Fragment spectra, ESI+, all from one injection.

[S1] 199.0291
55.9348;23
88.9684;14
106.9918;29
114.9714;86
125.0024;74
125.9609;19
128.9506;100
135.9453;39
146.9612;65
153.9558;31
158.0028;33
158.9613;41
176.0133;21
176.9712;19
Likely inorganic or metal-containing ion. Elutes at 396 s.

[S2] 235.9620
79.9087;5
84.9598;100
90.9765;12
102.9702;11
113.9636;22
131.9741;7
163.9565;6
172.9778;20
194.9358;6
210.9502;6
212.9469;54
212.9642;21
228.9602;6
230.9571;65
Likely inorganic or metal-containing ion. Elutes at 380 s.

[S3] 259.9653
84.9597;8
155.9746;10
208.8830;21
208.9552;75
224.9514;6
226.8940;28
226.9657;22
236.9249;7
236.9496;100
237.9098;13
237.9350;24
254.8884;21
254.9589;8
Likely inorganic or metal-containing ion. Elutes at 382 s.

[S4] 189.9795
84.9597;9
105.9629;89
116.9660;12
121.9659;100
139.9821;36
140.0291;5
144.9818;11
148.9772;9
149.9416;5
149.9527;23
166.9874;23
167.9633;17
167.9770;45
Likely inorganic or metal-containing ion. Elutes at 541 s.

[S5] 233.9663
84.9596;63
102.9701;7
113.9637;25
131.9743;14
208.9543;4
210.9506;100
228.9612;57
Likely inorganic or metal-containing ion. Elutes at 509 s.

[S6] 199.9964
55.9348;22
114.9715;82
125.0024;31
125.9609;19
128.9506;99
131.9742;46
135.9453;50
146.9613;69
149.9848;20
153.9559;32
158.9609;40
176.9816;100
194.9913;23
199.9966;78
Likely inorganic or metal-containing ion. Elutes at 509 s.

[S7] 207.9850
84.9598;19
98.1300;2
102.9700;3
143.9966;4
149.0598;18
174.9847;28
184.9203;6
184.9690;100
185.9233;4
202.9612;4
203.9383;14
Likely inorganic or metal-containing ion. Elutes at 565 s.

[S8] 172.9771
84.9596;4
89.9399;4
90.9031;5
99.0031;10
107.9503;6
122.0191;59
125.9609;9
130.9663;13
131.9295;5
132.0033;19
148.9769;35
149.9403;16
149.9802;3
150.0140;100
Likely inorganic or metal-containing ion. Elutes at 494 s.

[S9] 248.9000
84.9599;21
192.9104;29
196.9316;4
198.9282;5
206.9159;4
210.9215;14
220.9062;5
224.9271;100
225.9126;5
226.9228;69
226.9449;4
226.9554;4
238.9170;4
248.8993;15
Likely inorganic or metal-containing ion. Elutes at 568 s.

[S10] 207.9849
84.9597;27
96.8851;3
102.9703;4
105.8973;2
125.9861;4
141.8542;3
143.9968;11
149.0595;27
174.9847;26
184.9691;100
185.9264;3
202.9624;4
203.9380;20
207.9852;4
Likely inorganic or metal-containing ion. Elutes at 487 s.

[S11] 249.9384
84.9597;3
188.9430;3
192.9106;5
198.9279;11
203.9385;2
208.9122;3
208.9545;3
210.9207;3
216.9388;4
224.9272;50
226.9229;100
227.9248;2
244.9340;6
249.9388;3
Likely inorganic or metal-containing ion. Elutes at 412 s.

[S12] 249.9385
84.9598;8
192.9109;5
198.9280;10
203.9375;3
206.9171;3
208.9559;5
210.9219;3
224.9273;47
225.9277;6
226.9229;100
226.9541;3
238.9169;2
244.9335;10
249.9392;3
Likely inorganic or metal-containing ion. Elutes at 458 s.

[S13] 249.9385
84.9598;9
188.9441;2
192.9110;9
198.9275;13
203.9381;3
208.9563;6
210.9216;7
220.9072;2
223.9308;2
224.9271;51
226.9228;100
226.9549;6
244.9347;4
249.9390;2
Likely inorganic or metal-containing ion. Elutes at 504 s.

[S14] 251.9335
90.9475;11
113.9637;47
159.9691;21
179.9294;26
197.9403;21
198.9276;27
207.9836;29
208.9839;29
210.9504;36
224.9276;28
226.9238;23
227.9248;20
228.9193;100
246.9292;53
Likely inorganic or metal-containing ion. Elutes at 398 s.

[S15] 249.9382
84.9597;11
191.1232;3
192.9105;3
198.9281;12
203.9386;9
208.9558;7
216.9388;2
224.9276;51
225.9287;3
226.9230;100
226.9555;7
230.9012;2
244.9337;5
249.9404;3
Likely inorganic or metal-containing ion. Elutes at 564 s.

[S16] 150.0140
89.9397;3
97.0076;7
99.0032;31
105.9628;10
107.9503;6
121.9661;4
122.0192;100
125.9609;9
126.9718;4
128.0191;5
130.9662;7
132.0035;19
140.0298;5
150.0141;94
Losses from the precursor: H2O to 132.0035, CO to 122.0192. Elutes at 417 s.

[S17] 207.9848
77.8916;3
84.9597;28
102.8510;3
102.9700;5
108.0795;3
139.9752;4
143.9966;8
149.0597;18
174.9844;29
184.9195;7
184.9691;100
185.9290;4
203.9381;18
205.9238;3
Likely inorganic or metal-containing ion. Elutes at 425 s.

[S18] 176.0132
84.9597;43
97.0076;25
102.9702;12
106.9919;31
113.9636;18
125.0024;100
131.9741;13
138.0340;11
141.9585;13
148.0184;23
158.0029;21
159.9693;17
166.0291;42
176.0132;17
Likely calcium adduct ion: CaC6H6N3O+. Elutes at 379 s.

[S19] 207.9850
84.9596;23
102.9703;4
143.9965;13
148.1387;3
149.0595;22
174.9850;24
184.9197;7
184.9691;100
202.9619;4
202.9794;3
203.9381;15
Likely inorganic or metal-containing ion. Elutes at 517 s.

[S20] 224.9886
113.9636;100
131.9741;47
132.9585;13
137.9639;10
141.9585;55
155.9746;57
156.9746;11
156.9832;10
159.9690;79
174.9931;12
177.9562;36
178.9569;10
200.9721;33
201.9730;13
Likely inorganic or metal-containing ion. Elutes at 386 s.

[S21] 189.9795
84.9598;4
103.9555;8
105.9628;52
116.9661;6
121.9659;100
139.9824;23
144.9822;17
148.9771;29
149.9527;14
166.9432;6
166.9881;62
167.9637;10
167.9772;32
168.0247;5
Likely inorganic or metal-containing ion. Elutes at 413 s.

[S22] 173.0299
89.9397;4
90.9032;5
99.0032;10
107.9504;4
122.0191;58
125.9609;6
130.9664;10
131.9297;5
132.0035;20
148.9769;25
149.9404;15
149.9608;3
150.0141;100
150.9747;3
Likely inorganic or metal-containing ion. This scan alone may not settle the call. Elutes at 544 s.

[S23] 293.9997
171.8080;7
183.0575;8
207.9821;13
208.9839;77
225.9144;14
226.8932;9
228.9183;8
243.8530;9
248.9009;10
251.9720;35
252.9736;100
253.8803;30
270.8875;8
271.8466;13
Likely inorganic or metal-containing ion. Elutes at 401 s.

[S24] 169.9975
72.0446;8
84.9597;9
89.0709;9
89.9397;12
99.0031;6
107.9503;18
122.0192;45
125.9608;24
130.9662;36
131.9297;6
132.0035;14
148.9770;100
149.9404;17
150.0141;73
Likely inorganic or metal-containing ion. Elutes at 503 s.

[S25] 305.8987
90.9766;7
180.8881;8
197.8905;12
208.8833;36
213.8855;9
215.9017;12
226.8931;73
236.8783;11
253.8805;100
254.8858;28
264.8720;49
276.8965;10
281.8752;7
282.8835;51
Likely inorganic or metal-containing ion. Elutes at 434 s.

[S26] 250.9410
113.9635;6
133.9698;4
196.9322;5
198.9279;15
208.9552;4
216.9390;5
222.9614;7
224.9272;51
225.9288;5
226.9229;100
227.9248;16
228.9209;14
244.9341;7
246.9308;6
Likely inorganic or metal-containing ion. Elutes at 380 s.

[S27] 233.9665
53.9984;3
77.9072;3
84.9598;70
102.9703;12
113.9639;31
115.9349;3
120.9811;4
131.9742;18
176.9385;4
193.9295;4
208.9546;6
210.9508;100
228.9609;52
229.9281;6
Likely inorganic or metal-containing ion. Elutes at 461 s.

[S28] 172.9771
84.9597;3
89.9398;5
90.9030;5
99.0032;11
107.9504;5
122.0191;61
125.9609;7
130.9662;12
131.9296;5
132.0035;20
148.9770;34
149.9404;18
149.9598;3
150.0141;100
Likely inorganic or metal-containing ion. Elutes at 515 s.

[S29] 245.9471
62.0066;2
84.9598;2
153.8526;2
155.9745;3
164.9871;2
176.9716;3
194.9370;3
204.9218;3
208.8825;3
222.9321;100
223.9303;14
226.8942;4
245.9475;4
Likely inorganic or metal-containing ion. Elutes at 382 s.

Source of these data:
Instrument: Q Exactive
Method: Kinetex 2.6 um C18
Run type: blank
Study: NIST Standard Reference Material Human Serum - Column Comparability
